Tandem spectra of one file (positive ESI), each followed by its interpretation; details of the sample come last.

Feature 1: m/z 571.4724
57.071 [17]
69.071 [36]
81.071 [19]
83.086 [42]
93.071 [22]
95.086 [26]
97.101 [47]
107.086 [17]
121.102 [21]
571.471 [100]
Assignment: Ion formula probably C37H63O4+. RT 418 s.
Peaks: 57.071 = C4H9+; 69.071 = C5H9+; 81.071 = C6H9+; 83.086 = C6H11+; 93.071 = C7H9+; 95.086 = C7H11+; 97.101 = C7H13+; 107.086 = C8H11+; 121.102 = C9H13+; 571.471 = C37H63O4+ precursor

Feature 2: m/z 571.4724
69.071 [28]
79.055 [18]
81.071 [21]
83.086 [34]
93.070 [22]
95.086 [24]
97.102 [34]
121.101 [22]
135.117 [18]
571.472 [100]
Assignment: Ion formula probably C37H63O4+. RT 419 s.
Peaks: 69.071 = C5H9+; 79.055 = C6H7+; 81.071 = C6H9+; 83.086 = C6H11+; 93.070 = C7H9+; 95.086 = C7H11+; 97.102 = C7H13+; 121.101 = C9H13+; 135.117 = C10H15+; 571.472 = C37H63O4+ precursor

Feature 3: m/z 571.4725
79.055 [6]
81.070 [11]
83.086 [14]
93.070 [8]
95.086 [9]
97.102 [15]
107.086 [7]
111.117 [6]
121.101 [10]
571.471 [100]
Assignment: Ion formula probably C37H63O4+. RT 420 s.
Peaks: 79.055 = C6H7+; 81.070 = C6H9+; 83.086 = C6H11+; 93.070 = C7H9+; 95.086 = C7H11+; 97.102 = C7H13+; 107.086 = C8H11+; 111.117 = C8H15+; 121.101 = C9H13+; 571.471 = C37H63O4+ precursor

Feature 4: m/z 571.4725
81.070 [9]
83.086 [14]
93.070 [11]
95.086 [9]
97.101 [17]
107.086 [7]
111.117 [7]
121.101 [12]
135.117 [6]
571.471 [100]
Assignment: Ion formula probably C37H63O4+. RT 421 s.
Peaks: 81.070 = C6H9+; 83.086 = C6H11+; 93.070 = C7H9+; 95.086 = C7H11+; 97.101 = C7H13+; 107.086 = C8H11+; 111.117 = C8H15+; 121.101 = C9H13+; 135.117 = C10H15+; 571.471 = C37H63O4+ precursor

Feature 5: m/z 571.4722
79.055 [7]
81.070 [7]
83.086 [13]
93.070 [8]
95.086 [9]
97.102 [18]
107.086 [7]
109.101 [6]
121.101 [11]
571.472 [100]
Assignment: Ion formula probably C37H63O4+. RT 422 s.
Peaks: 79.055 = C6H7+; 81.070 = C6H9+; 83.086 = C6H11+; 93.070 = C7H9+; 95.086 = C7H11+; 97.102 = C7H13+; 107.086 = C8H11+; 109.101 = C8H13+; 121.101 = C9H13+; 571.472 = C37H63O4+ precursor

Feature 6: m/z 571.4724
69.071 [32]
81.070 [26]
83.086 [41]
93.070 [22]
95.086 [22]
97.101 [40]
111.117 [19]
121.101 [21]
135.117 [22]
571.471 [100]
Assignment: Ion formula probably C37H63O4+. RT 423 s.
Peaks: 69.071 = C5H9+; 81.070 = C6H9+; 83.086 = C6H11+; 93.070 = C7H9+; 95.086 = C7H11+; 97.101 = C7H13+; 111.117 = C8H15+; 121.101 = C9H13+; 135.117 = C10H15+; 571.471 = C37H63O4+ precursor

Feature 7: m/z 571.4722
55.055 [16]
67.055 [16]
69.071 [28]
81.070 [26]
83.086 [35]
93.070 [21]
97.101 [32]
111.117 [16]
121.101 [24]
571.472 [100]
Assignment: Ion formula probably C37H63O4+. RT 425 s.
Peaks: 55.055 = C4H7+; 67.055 = C5H7+; 69.071 = C5H9+; 81.070 = C6H9+; 83.086 = C6H11+; 93.070 = C7H9+; 97.101 = C7H13+; 111.117 = C8H15+; 121.101 = C9H13+; 571.472 = C37H63O4+ precursor

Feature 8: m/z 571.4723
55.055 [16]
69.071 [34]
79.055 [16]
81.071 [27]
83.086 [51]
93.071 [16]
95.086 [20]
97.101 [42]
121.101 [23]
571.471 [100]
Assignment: Ion formula probably C37H63O4+. RT 426 s.
Peaks: 55.055 = C4H7+; 69.071 = C5H9+; 79.055 = C6H7+; 81.071 = C6H9+; 83.086 = C6H11+; 93.071 = C7H9+; 95.086 = C7H11+; 97.101 = C7H13+; 121.101 = C9H13+; 571.471 = C37H63O4+ precursor

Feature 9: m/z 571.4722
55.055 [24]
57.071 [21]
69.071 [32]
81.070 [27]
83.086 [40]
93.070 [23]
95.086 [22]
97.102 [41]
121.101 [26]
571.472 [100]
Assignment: Ion formula probably C37H63O4+. RT 427 s.
Peaks: 55.055 = C4H7+; 57.071 = C4H9+; 69.071 = C5H9+; 81.070 = C6H9+; 83.086 = C6H11+; 93.070 = C7H9+; 95.086 = C7H11+; 97.102 = C7H13+; 121.101 = C9H13+; 571.472 = C37H63O4+ precursor

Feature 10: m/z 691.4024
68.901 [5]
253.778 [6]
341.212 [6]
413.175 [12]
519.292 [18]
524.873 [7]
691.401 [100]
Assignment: Ion formula probably C36H60NaO11+. A better scan would help confirm this. RT 427 s.

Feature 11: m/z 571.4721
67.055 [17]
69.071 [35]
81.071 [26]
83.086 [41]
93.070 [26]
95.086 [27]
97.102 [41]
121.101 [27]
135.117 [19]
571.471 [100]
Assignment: Ion formula probably C37H63O4+. RT 431 s.
Peaks: 67.055 = C5H7+; 69.071 = C5H9+; 81.071 = C6H9+; 83.086 = C6H11+; 93.070 = C7H9+; 95.086 = C7H11+; 97.102 = C7H13+; 121.101 = C9H13+; 135.117 = C10H15+; 571.471 = C37H63O4+ precursor

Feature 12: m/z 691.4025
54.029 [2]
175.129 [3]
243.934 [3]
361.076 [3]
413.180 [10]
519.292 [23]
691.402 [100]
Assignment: Ion formula probably C36H60NaO11+. A better scan would help confirm this. RT 433 s.
Peaks: 519.292 = C27H44NaO8+; 691.402 = C36H60NaO11+ precursor

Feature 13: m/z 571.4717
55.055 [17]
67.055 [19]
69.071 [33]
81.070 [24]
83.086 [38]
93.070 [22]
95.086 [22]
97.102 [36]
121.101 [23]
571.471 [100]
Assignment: Ion formula probably C37H63O4+. RT 437 s.
Peaks: 55.055 = C4H7+; 67.055 = C5H7+; 69.071 = C5H9+; 81.070 = C6H9+; 83.086 = C6H11+; 93.070 = C7H9+; 95.086 = C7H11+; 97.102 = C7H13+; 121.101 = C9H13+; 571.471 = C37H63O4+ precursor

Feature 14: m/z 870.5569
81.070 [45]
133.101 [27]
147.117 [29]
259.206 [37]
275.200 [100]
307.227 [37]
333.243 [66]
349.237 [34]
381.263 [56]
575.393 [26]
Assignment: Fragments with one fitting formula: 147.117 C11H15+, 133.101 C10H13+, 81.070 C6H9+. RT 439 s.

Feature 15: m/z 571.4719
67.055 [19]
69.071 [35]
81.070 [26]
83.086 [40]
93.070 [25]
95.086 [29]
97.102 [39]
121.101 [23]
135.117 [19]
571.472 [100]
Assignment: Ion formula probably C37H63O4+. RT 439 s.
Peaks: 67.055 = C5H7+; 69.071 = C5H9+; 81.070 = C6H9+; 83.086 = C6H11+; 93.070 = C7H9+; 95.086 = C7H11+; 97.102 = C7H13+; 121.101 = C9H13+; 135.117 = C10H15+; 571.472 = C37H63O4+ precursor

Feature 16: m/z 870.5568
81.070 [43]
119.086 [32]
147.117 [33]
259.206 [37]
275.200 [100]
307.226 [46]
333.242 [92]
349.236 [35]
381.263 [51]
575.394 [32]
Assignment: Fragments with one fitting formula: 147.117 C11H15+, 119.086 C9H11+, 81.070 C6H9+. RT 441 s.

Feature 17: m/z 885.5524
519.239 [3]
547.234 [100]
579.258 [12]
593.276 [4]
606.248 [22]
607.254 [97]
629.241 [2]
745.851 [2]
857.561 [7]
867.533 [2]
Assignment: [M+H]+ of C55H72N4O6; a weak lead is Pheophytin-b, C=Cc1c(C)c2cc3nc(c4c5[nH]c(cc6nc(cc1[nH]2)C(C=O)=C6CC)c(C)c5C(=O)C4C(=O)OC)C(CCC(=O)OCC=C(C)CCCC(C)CCCC(C)CCCC(C)C)C3C or something close to it. Class: Tetrapyrroles and derivatives. RT 442 s.
Peaks: 547.234 = C33H31N4O4+; 579.258 = C34H35N4O5+; 606.248 = C35H34N4O6+•; 607.254 = C35H35N4O6+; 857.561 = C54H73N4O5+ (loss of CO)
Ranked candidates for C55H72N4O6 [M+H]+: 66% Pheophytin-b, C=Cc1c(C)c2cc3nc(c4c5[nH]c(cc6nc(cc1[nH]2)C(C=O)=C6CC)c(C)c5C(=O)C4C(=O)OC)C(CCC(=O)OCC=C(C)CCCC(C)CCCC(C)CCCC(C)C)C3C; 34% something else

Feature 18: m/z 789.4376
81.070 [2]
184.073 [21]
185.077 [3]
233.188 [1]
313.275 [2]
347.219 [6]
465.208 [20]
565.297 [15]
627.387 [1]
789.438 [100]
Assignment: Fragments with one fitting formula: 81.070 C6H9+. RT 442 s.

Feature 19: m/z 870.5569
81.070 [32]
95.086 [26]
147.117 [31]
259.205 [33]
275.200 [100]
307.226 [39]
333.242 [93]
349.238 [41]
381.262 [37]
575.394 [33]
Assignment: Fragments with one fitting formula: 147.117 C11H15+, 95.086 C7H11+, 81.070 C6H9+. RT 442 s.

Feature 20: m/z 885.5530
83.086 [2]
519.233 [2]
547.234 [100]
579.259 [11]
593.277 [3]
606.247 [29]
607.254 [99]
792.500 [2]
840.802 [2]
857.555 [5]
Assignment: [M+H]+ of C55H72N4O6; a weak lead is Pheophytin-b, C=Cc1c(C)c2cc3nc(c4c5[nH]c(cc6nc(cc1[nH]2)C(C=O)=C6CC)c(C)c5C(=O)C4C(=O)OC)C(CCC(=O)OCC=C(C)CCCC(C)CCCC(C)CCCC(C)C)C3C or something close to it. Class: Tetrapyrroles and derivatives. RT 443 s.
Peaks: 547.234 = C33H31N4O4+; 579.259 = C34H35N4O5+; 606.247 = C35H34N4O6+•; 607.254 = C35H35N4O6+; 857.555 = C54H73N4O5+ (loss of CO)
Ranked candidates for C55H72N4O6 [M+H]+: 67% Pheophytin-b, C=Cc1c(C)c2cc3nc(c4c5[nH]c(cc6nc(cc1[nH]2)C(C=O)=C6CC)c(C)c5C(=O)C4C(=O)OC)C(CCC(=O)OCC=C(C)CCCC(C)CCCC(C)CCCC(C)C)C3C; 33% something else

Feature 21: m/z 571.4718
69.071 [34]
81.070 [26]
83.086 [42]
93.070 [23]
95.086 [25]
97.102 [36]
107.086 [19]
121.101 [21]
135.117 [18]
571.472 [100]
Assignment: Ion formula probably C37H63O4+. RT 444 s.
Peaks: 69.071 = C5H9+; 81.070 = C6H9+; 83.086 = C6H11+; 93.070 = C7H9+; 95.086 = C7H11+; 97.102 = C7H13+; 107.086 = C8H11+; 121.101 = C9H13+; 135.117 = C10H15+; 571.472 = C37H63O4+ precursor

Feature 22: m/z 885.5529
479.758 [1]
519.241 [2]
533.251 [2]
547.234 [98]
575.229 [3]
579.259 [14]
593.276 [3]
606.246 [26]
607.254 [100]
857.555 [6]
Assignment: [M+H]+ of C55H72N4O6; a weak lead is Pheophytin-b, C=Cc1c(C)c2cc3nc(c4c5[nH]c(cc6nc(cc1[nH]2)C(C=O)=C6CC)c(C)c5C(=O)C4C(=O)OC)C(CCC(=O)OCC=C(C)CCCC(C)CCCC(C)CCCC(C)C)C3C or something close to it. Class: Tetrapyrroles and derivatives. RT 444 s.
Peaks: 547.234 = C33H31N4O4+; 579.259 = C34H35N4O5+; 606.246 = C35H34N4O6+•; 607.254 = C35H35N4O6+; 857.555 = C54H73N4O5+ (loss of CO)
Ranked candidates for C55H72N4O6 [M+H]+: 67% Pheophytin-b, C=Cc1c(C)c2cc3nc(c4c5[nH]c(cc6nc(cc1[nH]2)C(C=O)=C6CC)c(C)c5C(=O)C4C(=O)OC)C(CCC(=O)OCC=C(C)CCCC(C)CCCC(C)CCCC(C)C)C3C; 33% something else

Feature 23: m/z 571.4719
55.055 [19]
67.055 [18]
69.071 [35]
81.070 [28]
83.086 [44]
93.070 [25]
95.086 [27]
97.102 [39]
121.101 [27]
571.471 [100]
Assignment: Ion formula probably C37H63O4+. RT 445 s.
Peaks: 55.055 = C4H7+; 67.055 = C5H7+; 69.071 = C5H9+; 81.070 = C6H9+; 83.086 = C6H11+; 93.070 = C7H9+; 95.086 = C7H11+; 97.102 = C7H13+; 121.101 = C9H13+; 571.471 = C37H63O4+ precursor

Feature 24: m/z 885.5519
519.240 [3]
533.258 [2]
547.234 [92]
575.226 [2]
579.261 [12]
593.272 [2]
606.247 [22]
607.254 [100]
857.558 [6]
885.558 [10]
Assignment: [M+H]+ of C55H72N4O6; a weak lead is Pheophytin-b, C=Cc1c(C)c2cc3nc(c4c5[nH]c(cc6nc(cc1[nH]2)C(C=O)=C6CC)c(C)c5C(=O)C4C(=O)OC)C(CCC(=O)OCC=C(C)CCCC(C)CCCC(C)CCCC(C)C)C3C or something close to it. Class: Tetrapyrroles and derivatives. RT 446 s.
Peaks: 547.234 = C33H31N4O4+; 579.261 = C34H35N4O5+; 606.247 = C35H34N4O6+•; 607.254 = C35H35N4O6+; 857.558 = C54H73N4O5+ (loss of CO); 885.558 = C55H73N4O6+ precursor
Ranked candidates for C55H72N4O6 [M+H]+: 67% Pheophytin-b, C=Cc1c(C)c2cc3nc(c4c5[nH]c(cc6nc(cc1[nH]2)C(C=O)=C6CC)c(C)c5C(=O)C4C(=O)OC)C(CCC(=O)OCC=C(C)CCCC(C)CCCC(C)CCCC(C)C)C3C; 33% something else

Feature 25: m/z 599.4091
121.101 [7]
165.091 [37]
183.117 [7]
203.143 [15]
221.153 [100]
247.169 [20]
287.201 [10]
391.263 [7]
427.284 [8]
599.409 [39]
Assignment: Ion formula probably C40H55O4+. RT 447 s.
Peaks: 121.101 = C9H13+; 165.091 = C10H13O2+; 183.117 = C14H15+; 203.143 = C14H19O+; 221.153 = C14H21O2+; 247.169 = C16H23O2+; 287.201 = C19H27O2+; 391.263 = C27H35O2+; 427.284 = C27H39O4+; 599.409 = C40H55O4+ precursor

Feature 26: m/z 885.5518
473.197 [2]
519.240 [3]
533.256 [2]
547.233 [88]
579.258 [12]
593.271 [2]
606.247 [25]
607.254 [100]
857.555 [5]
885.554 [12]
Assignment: [M+H]+ of C55H72N4O6; a weak lead is Pheophytin-b, C=Cc1c(C)c2cc3nc(c4c5[nH]c(cc6nc(cc1[nH]2)C(C=O)=C6CC)c(C)c5C(=O)C4C(=O)OC)C(CCC(=O)OCC=C(C)CCCC(C)CCCC(C)CCCC(C)C)C3C or something close to it. Class: Tetrapyrroles and derivatives. RT 447 s.
Peaks: 547.233 = C33H31N4O4+; 579.258 = C34H35N4O5+; 606.247 = C35H34N4O6+•; 607.254 = C35H35N4O6+; 857.555 = C54H73N4O5+ (loss of CO); 885.554 = C55H73N4O6+ precursor
Ranked candidates for C55H72N4O6 [M+H]+: 67% Pheophytin-b, C=Cc1c(C)c2cc3nc(c4c5[nH]c(cc6nc(cc1[nH]2)C(C=O)=C6CC)c(C)c5C(=O)C4C(=O)OC)C(CCC(=O)OCC=C(C)CCCC(C)CCCC(C)CCCC(C)C)C3C; 33% something else

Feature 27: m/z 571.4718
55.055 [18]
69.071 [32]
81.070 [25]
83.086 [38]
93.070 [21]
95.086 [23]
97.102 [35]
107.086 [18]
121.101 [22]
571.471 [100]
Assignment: Ion formula probably C37H63O4+. RT 447 s.
Peaks: 55.055 = C4H7+; 69.071 = C5H9+; 81.070 = C6H9+; 83.086 = C6H11+; 93.070 = C7H9+; 95.086 = C7H11+; 97.102 = C7H13+; 107.086 = C8H11+; 121.101 = C9H13+; 571.471 = C37H63O4+ precursor

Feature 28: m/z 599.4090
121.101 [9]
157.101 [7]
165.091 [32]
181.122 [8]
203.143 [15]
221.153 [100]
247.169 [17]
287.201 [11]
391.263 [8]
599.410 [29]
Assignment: Ion formula probably C40H55O4+. RT 448 s.
Peaks: 121.101 = C9H13+; 157.101 = C12H13+; 165.091 = C10H13O2+; 181.122 = C11H17O2+; 203.143 = C14H19O+; 221.153 = C14H21O2+; 247.169 = C16H23O2+; 287.201 = C19H27O2+; 391.263 = C27H35O2+; 599.410 = C40H55O4+ precursor

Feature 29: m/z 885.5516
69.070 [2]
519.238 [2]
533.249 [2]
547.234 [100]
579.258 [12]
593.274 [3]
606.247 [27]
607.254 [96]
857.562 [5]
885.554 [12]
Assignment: [M+H]+ of C55H72N4O6; a weak lead is Pheophytin-b, C=Cc1c(C)c2cc3nc(c4c5[nH]c(cc6nc(cc1[nH]2)C(C=O)=C6CC)c(C)c5C(=O)C4C(=O)OC)C(CCC(=O)OCC=C(C)CCCC(C)CCCC(C)CCCC(C)C)C3C or something close to it. Class: Tetrapyrroles and derivatives. RT 448 s.
Peaks: 547.234 = C33H31N4O4+; 579.258 = C34H35N4O5+; 606.247 = C35H34N4O6+•; 607.254 = C35H35N4O6+; 857.562 = C54H73N4O5+ (loss of CO); 885.554 = C55H73N4O6+ precursor
Ranked candidates for C55H72N4O6 [M+H]+: 67% Pheophytin-b, C=Cc1c(C)c2cc3nc(c4c5[nH]c(cc6nc(cc1[nH]2)C(C=O)=C6CC)c(C)c5C(=O)C4C(=O)OC)C(CCC(=O)OCC=C(C)CCCC(C)CCCC(C)CCCC(C)C)C3C; 33% something else

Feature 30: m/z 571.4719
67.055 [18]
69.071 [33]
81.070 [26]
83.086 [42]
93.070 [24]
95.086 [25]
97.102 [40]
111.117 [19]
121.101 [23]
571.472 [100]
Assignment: Ion formula probably C37H63O4+. RT 448 s.
Peaks: 67.055 = C5H7+; 69.071 = C5H9+; 81.070 = C6H9+; 83.086 = C6H11+; 93.070 = C7H9+; 95.086 = C7H11+; 97.102 = C7H13+; 111.117 = C8H15+; 121.101 = C9H13+; 571.472 = C37H63O4+ precursor

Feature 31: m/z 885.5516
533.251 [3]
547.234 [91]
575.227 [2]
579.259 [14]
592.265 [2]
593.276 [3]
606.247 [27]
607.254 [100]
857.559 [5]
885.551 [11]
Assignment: [M+H]+ of C55H72N4O6; a weak lead is Pheophytin-b, C=Cc1c(C)c2cc3nc(c4c5[nH]c(cc6nc(cc1[nH]2)C(C=O)=C6CC)c(C)c5C(=O)C4C(=O)OC)C(CCC(=O)OCC=C(C)CCCC(C)CCCC(C)CCCC(C)C)C3C or something close to it. Class: Tetrapyrroles and derivatives. RT 449 s.
Peaks: 547.234 = C33H31N4O4+; 579.259 = C34H35N4O5+; 606.247 = C35H34N4O6+•; 607.254 = C35H35N4O6+; 857.559 = C54H73N4O5+ (loss of CO); 885.551 = C55H73N4O6+ precursor
Ranked candidates for C55H72N4O6 [M+H]+: 67% Pheophytin-b, C=Cc1c(C)c2cc3nc(c4c5[nH]c(cc6nc(cc1[nH]2)C(C=O)=C6CC)c(C)c5C(=O)C4C(=O)OC)C(CCC(=O)OCC=C(C)CCCC(C)CCCC(C)CCCC(C)C)C3C; 33% something else

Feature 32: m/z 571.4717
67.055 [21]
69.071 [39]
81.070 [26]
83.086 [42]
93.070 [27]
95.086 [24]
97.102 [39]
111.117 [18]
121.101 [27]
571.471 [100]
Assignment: Ion formula probably C37H63O4+. RT 449 s.
Peaks: 67.055 = C5H7+; 69.071 = C5H9+; 81.070 = C6H9+; 83.086 = C6H11+; 93.070 = C7H9+; 95.086 = C7H11+; 97.102 = C7H13+; 111.117 = C8H15+; 121.101 = C9H13+; 571.471 = C37H63O4+ precursor

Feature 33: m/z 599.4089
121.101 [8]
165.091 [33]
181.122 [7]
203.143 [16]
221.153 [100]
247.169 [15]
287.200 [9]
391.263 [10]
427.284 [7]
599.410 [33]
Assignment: Ion formula probably C40H55O4+. RT 449 s.
Peaks: 121.101 = C9H13+; 165.091 = C10H13O2+; 181.122 = C11H17O2+; 203.143 = C14H19O+; 221.153 = C14H21O2+; 247.169 = C16H23O2+; 287.200 = C19H27O2+; 391.263 = C27H35O2+; 427.284 = C27H39O4+; 599.410 = C40H55O4+ precursor

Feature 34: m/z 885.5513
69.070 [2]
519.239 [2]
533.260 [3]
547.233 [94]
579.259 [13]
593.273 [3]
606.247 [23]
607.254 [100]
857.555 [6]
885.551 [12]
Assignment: [M+H]+ of C55H72N4O6; a weak lead is Pheophytin-b, C=Cc1c(C)c2cc3nc(c4c5[nH]c(cc6nc(cc1[nH]2)C(C=O)=C6CC)c(C)c5C(=O)C4C(=O)OC)C(CCC(=O)OCC=C(C)CCCC(C)CCCC(C)CCCC(C)C)C3C or something close to it. Class: Tetrapyrroles and derivatives. RT 450 s.
Peaks: 547.233 = C33H31N4O4+; 579.259 = C34H35N4O5+; 606.247 = C35H34N4O6+•; 607.254 = C35H35N4O6+; 857.555 = C54H73N4O5+ (loss of CO); 885.551 = C55H73N4O6+ precursor
Ranked candidates for C55H72N4O6 [M+H]+: 67% Pheophytin-b, C=Cc1c(C)c2cc3nc(c4c5[nH]c(cc6nc(cc1[nH]2)C(C=O)=C6CC)c(C)c5C(=O)C4C(=O)OC)C(CCC(=O)OCC=C(C)CCCC(C)CCCC(C)CCCC(C)C)C3C; 33% something else

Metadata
Source: Siderasis fuscata
Mass spectrometer: Orbitrap Fusion
This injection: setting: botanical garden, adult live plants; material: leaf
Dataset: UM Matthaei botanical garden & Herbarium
